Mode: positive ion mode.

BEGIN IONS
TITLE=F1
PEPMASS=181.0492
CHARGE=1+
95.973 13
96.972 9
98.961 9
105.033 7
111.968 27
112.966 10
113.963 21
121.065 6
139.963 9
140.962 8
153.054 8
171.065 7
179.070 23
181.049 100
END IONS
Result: Ion formula C9H9O4+; adduct and structure open. A better scan would help confirm this. Retention 7.3 min.

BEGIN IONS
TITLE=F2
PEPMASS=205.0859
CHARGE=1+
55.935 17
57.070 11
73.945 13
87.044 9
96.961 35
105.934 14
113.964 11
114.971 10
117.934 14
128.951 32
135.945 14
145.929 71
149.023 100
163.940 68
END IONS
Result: [M+H-H2O]+ of C12H14O4; a weak lead is Monobutyl phthalate, CCCCOC(=O)c1ccccc1C(=O)O or something close to it. Much of the strong signal is not assigned to this ion. Retention 7.5 min.

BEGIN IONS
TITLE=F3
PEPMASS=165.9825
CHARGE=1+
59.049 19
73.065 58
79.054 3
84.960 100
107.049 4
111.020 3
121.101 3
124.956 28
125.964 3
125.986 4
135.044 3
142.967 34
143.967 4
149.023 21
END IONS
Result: Likely inorganic or metal-containing ion. Estimated probability 0.80. Retention 7.6 min.

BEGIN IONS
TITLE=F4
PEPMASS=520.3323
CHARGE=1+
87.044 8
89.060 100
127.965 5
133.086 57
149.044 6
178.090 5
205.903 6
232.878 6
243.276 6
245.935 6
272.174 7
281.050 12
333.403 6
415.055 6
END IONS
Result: Tentatively undecaethylene glycol, OCCOCCOCCOCCOCCOCCOCCOCCOCCOCCOCCO (C22H46O12, [M+NH4]+). Likely class: Organooxygen compounds. Estimated probability 0.55. Retention 7.6 min.
Assigned peaks: 87.044 C4H7O2+ | 89.060 C4H9O2+ | 133.086 C6H13O3+ | 149.044 C5H9O5+
Ranked candidates for C22H46O12 [M+NH4]+: 0.55 undecaethylene glycol, OCCOCCOCCOCCOCCOCCOCCOCCOCCOCCOCCO | 0.45 not listed

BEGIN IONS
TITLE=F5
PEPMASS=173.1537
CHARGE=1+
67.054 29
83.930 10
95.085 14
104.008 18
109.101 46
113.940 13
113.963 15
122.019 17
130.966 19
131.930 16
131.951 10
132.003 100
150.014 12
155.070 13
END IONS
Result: Likely formula C10H20O2 ([M+H]+, ion C10H21O2+). Much of the strong signal is not assigned to this ion. Retention 7.7 min.

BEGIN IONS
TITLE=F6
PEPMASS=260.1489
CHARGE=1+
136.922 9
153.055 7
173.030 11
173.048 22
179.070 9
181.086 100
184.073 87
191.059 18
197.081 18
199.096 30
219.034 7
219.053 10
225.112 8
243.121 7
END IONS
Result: Unknown. Retention 7.7 min.

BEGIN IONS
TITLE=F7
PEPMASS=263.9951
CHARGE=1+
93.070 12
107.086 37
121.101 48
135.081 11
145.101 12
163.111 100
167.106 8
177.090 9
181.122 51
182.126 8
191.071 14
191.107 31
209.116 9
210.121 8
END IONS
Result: No annotation. Retention 7.8 min.

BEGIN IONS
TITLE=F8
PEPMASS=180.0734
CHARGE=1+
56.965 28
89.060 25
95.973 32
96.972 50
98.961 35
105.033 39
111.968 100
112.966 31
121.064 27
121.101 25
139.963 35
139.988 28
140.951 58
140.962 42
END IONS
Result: By mass alone: 89.060 C4H9O2+. Retention 7.8 min.

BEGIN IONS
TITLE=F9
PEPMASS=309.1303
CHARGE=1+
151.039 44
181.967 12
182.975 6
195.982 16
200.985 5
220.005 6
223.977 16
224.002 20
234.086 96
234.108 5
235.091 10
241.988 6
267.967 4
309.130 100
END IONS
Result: Likely formula C14H22O6 ([M+Na]+, ion C14H22NaO6+). A better scan would help confirm this. Estimated probability 0.91. Retention 7.9 min.
Assigned peaks: 151.039 C8H7O3+ | 234.086 C11H15NaO4+• | 309.130 C14H22NaO6+ (precursor)
Ranked candidates for C14H22O6 [M+Na]+: 0.43 COc1cc(CCCO)cc(OC)c1OC(CO)CO | 0.57 not listed

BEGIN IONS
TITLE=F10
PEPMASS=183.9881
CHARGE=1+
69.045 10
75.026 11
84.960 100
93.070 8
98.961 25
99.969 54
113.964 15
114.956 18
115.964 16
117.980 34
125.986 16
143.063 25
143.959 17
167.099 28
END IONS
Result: Not annotated. Retention 8.1 min.

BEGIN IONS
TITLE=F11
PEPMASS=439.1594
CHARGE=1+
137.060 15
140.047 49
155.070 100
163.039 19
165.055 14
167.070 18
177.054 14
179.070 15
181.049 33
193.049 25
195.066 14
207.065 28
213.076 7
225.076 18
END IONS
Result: Likely formula C21H26O10 ([M+H]+, ion C21H27O10+). Estimated probability 0.83. Retention 8.1 min.
Assigned peaks: 137.060 C8H9O2+ | 140.047 C7H8O3+• | 155.070 C8H11O3+ | 163.039 C9H7O3+ | 165.055 C9H9O3+ | 167.070 C9H11O3+ | 177.054 C10H9O3+ | 179.070 C10H11O3+ | 181.049 C9H9O4+ | 193.049 C10H9O4+ | 195.066 C10H11O4+ | 207.065 C11H11O4+ | 213.076 C10H13O5+ | 225.076 C11H13O5+

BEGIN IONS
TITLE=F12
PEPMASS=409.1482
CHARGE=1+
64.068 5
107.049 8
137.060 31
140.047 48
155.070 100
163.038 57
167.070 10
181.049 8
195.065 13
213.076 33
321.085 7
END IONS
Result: Tentative composition C20H25O9+. Estimated probability 0.61. Retention 8.2 min.
Assigned peaks: 107.049 C7H7O+ | 137.060 C8H9O2+ | 140.047 C7H8O3+• | 155.070 C8H11O3+ | 163.038 C9H7O3+ | 167.070 C9H11O3+ | 181.049 C9H9O4+ | 195.065 C10H11O4+ | 213.076 C10H13O5+

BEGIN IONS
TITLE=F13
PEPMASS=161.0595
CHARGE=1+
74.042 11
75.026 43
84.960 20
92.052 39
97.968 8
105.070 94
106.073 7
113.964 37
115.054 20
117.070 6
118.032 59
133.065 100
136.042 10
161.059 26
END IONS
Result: Ion formula C10H9O2+; adduct and structure open. Retention 8.3 min.

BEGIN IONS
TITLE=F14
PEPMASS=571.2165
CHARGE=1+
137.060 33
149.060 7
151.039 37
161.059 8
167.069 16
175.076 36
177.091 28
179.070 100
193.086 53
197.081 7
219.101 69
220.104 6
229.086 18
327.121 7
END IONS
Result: Likely formula C30H34O11 ([M+H]+, ion C30H35O11+). Estimated probability 0.72. Retention 8.3 min.
Assigned peaks: 137.060 C8H9O2+ | 149.060 C9H9O2+ | 151.039 C8H7O3+ | 161.059 C10H9O2+ | 167.069 C9H11O3+ | 175.076 C11H11O2+ | 177.091 C11H13O2+ | 179.070 C10H11O3+ | 193.086 C11H13O3+ | 197.081 C10H13O4+ | 219.101 C13H15O3+ | 229.086 C14H13O3+ | 327.121 C19H19O5+

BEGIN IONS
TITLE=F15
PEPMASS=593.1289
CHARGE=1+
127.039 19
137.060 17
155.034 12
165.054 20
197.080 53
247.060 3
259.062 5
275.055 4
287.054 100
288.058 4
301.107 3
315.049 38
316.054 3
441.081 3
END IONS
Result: Tentative composition C30H25O13+. Estimated probability 0.81. Retention 8.3 min.
Assigned peaks: 127.039 C6H7O3+ | 137.060 C8H9O2+ | 155.034 C7H7O4+ | 165.054 C9H9O3+ | 197.080 C10H13O4+ | 287.054 C15H11O6+ | 315.049 C16H11O7+

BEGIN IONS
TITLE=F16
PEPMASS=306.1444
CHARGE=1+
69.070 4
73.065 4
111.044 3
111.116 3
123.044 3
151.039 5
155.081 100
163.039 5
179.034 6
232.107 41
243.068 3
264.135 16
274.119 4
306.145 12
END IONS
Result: Losses from the precursor: C2H2O to 264.135. Ranked ion formulas (unconfirmed): C15H20N3O4+, score 0.88. If right, neutral C15H19N3O4, [M+H]+. Assuming C15H20N3O4+: main product ions: 264.135 C13H18N3O3+, 232.107 C12H14N3O2+, 179.034 C9H7O4+, 163.039 C9H7O3+, 155.081 C7H11N2O2+, 151.039 C8H7O3+, 73.065 C4H9O+, 69.070 C5H9+. Retention 8.4 min.

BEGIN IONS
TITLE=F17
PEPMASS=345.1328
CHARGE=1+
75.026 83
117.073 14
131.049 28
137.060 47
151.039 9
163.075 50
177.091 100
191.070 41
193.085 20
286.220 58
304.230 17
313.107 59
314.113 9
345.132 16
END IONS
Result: Tentative composition C19H21O6+. Another ion of the same compound would help confirm this. Estimated probability 0.70. Retention 8.5 min.
Assigned peaks: 131.049 C9H7O+ | 137.060 C8H9O2+ | 151.039 C8H7O3+ | 163.075 C10H11O2+ | 177.091 C11H13O2+ | 191.070 C11H11O3+ | 193.085 C11H13O3+ | 313.107 C18H17O5+ | 345.132 C19H21O6+ (precursor)

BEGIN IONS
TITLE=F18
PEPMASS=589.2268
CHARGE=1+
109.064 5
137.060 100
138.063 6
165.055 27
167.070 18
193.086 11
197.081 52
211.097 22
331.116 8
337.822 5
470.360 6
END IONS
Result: Tentative composition C30H37O12+. Estimated probability 0.51. Retention 8.5 min.
Assigned peaks: 109.064 C7H9O+ | 137.060 C8H9O2+ | 165.055 C9H9O3+ | 167.070 C9H11O3+ | 193.086 C11H13O3+ | 197.081 C10H13O4+ | 211.097 C11H15O4+ | 331.116 C18H19O6+

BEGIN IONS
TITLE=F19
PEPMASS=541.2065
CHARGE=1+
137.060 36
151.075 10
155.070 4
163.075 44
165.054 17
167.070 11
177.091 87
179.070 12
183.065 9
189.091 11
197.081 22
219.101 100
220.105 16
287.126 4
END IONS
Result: Tentative composition C29H33O10+. Estimated probability 0.85. Retention 8.5 min.
Assigned peaks: 137.060 C8H9O2+ | 151.075 C9H11O2+ | 155.070 C8H11O3+ | 163.075 C10H11O2+ | 165.054 C9H9O3+ | 167.070 C9H11O3+ | 177.091 C11H13O2+ | 179.070 C10H11O3+ | 183.065 C9H11O4+ | 189.091 C12H13O2+ | 197.081 C10H13O4+ | 219.101 C13H15O3+ | 287.126 C17H19O4+

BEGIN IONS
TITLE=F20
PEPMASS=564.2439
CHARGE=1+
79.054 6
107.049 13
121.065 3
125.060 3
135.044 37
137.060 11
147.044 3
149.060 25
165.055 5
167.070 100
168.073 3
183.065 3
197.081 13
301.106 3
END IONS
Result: Ranked ion formulas (unconfirmed): C28H38NO11+, score 0.85. If right, neutral C28H34O11, [M+NH4]+. Assuming C28H38NO11+: fragments: 197.081 C10H13O4+, 167.070 C9H11O3+, 165.055 C9H9O3+, 149.060 C9H9O2+, 137.060 C8H9O2+, 135.044 C8H7O2+, 107.049 C7H7O+, 79.054 C6H7+. Retention 8.5 min.

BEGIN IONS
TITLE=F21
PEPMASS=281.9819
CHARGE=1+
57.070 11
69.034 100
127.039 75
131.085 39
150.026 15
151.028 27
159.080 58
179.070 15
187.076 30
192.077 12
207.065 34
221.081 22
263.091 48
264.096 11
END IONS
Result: By mass alone: 69.034 C4H5O+, 57.070 C4H9+. Retention 8.5 min.

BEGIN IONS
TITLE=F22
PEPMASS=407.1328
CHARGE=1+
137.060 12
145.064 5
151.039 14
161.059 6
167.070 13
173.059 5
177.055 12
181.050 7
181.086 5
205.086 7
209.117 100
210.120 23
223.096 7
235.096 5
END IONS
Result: Tentative composition C20H23O9+. Estimated probability 0.75. Retention 8.6 min.
Assigned peaks: 137.060 C8H9O2+ | 145.064 C10H9O+ | 151.039 C8H7O3+ | 161.059 C10H9O2+ | 167.070 C9H11O3+ | 173.059 C11H9O2+ | 177.055 C10H9O3+ | 181.050 C9H9O4+ | 181.086 C10H13O3+ | 205.086 C12H13O3+ | 209.117 C12H17O3+ | 223.096 C12H15O4+ | 235.096 C13H15O4+

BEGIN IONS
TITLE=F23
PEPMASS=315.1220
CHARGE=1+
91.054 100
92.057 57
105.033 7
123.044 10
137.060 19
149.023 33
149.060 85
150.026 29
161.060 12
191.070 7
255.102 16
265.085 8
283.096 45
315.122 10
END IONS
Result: Likely formula C18H18O5 ([M+H]+, ion C18H19O5+). Estimated probability 0.71. Retention 8.6 min.
Assigned peaks: 91.054 C7H7+ | 105.033 C7H5O+ | 123.044 C7H7O2+ | 137.060 C8H9O2+ | 149.023 C8H5O3+ | 149.060 C9H9O2+ | 161.060 C10H9O2+ | 191.070 C11H11O3+ | 255.102 C16H15O3+ | 265.085 C17H13O3+ | 283.096 C17H15O4+ | 315.122 C18H19O5+ (precursor)

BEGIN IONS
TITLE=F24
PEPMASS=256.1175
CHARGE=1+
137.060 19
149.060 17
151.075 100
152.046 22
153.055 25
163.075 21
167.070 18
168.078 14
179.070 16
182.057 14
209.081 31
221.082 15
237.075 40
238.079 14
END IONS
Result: Likely formula C12H14O5 ([M+NH4]+, ion C12H18NO5+). Estimated probability 0.88. Retention 8.7 min.
Assigned peaks: 137.060 C8H9O2+ | 149.060 C9H9O2+ | 151.075 C9H11O2+ | 152.046 C8H8O3+• | 153.055 C8H9O3+ | 163.075 C10H11O2+ | 167.070 C9H11O3+ | 168.078 C9H12O3+• | 179.070 C10H11O3+ | 182.057 C9H10O4+• | 209.081 C11H13O4+

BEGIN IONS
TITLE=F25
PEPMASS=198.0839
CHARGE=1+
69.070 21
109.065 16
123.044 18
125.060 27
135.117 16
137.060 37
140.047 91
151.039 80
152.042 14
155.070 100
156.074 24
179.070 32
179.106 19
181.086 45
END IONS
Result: Likely formula C10H12O4 ([M+H]+, ion C10H13O4+). The selected precursor is its M+1 isotope peak. Estimated probability 0.75. Retention 8.7 min.

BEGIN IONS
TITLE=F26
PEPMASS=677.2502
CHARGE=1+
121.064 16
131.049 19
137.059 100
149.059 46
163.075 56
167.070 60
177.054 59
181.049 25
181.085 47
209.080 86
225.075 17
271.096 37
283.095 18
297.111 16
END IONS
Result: Unassigned. Retention 8.7 min.

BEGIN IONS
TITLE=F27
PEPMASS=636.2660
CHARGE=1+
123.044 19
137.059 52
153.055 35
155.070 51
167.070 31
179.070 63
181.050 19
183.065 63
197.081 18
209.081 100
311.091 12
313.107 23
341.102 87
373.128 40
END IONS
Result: By mass alone: 155.070 C8H11O3+, 153.055 C8H9O3+, 123.044 C7H7O2+. Ranked ion formulas (unconfirmed): C31H42NO13+, score 0.28. Retention 8.8 min.

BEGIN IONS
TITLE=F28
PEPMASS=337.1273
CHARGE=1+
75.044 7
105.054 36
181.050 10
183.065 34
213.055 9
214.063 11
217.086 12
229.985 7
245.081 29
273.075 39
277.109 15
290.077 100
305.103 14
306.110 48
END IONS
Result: Tentative composition C17H21O7+. Estimated probability 0.81. Retention 8.8 min.
Assigned peaks: 75.044 C3H7O2+ | 105.054 C4H9O3+ | 181.050 C9H9O4+ | 183.065 C9H11O4+ | 217.086 C13H13O3+ | 245.081 C14H13O4+ | 273.075 C15H13O5+ | 290.077 C15H14O6+• | 305.103 C16H17O6+ | 306.110 C16H18O6+•

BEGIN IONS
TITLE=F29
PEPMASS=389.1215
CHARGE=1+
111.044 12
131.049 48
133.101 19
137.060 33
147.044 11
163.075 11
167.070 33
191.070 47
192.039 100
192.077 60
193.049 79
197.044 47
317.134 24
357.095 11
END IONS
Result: Losses from the precursor: CH4O to 357.095. By mass alone: 133.101 C10H13+, 111.044 C6H7O2+. Retention 8.8 min.

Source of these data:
The study covers: Aspergillaceae sp., Meruliaceae sp.
Instrument: Q Exactive Plus
Run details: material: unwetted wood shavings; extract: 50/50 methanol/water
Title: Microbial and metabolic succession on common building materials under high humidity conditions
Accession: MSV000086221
